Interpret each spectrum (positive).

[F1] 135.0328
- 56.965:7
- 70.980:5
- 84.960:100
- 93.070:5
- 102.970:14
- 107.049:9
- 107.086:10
Reads as calcium adduct ion (CaC3H11O3+). It comes off at 25.3 min.

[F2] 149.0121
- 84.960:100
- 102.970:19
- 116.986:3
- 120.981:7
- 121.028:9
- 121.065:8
Likely inorganic or metal-containing ion. It comes off at 25.3 min.

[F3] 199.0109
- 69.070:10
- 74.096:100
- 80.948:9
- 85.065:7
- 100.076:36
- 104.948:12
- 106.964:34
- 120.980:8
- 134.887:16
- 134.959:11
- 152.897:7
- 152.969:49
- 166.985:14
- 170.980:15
Likely inorganic or metal-containing ion. It comes off at 25.3 min.

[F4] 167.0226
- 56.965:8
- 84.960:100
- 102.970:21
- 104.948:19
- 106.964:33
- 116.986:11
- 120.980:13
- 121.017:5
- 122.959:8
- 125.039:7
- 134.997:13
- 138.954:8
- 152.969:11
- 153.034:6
Likely inorganic or metal-containing ion. It comes off at 25.3 min.

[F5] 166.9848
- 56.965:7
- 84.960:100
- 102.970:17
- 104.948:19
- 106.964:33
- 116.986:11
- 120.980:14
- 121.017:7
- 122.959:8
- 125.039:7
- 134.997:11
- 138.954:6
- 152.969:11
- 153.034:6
Likely inorganic or metal-containing ion. It comes off at 25.3 min.

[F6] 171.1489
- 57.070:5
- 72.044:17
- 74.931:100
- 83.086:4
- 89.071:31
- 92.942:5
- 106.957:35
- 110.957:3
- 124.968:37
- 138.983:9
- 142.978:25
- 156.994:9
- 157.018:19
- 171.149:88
The ion is C9H19N2O+. Much of the strong signal is not assigned to this ion. It comes off at 25.3 min.

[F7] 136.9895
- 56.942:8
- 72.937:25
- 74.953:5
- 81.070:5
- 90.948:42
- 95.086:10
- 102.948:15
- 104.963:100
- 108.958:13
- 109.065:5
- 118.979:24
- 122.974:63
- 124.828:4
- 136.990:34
Likely inorganic or metal-containing ion. It comes off at 25.3 min.

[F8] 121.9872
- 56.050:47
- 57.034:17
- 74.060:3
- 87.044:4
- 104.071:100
Likely inorganic or metal-containing ion. This scan alone may not settle the call. It comes off at 25.3 min.

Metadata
Instrument: Q Exactive HF
Preparation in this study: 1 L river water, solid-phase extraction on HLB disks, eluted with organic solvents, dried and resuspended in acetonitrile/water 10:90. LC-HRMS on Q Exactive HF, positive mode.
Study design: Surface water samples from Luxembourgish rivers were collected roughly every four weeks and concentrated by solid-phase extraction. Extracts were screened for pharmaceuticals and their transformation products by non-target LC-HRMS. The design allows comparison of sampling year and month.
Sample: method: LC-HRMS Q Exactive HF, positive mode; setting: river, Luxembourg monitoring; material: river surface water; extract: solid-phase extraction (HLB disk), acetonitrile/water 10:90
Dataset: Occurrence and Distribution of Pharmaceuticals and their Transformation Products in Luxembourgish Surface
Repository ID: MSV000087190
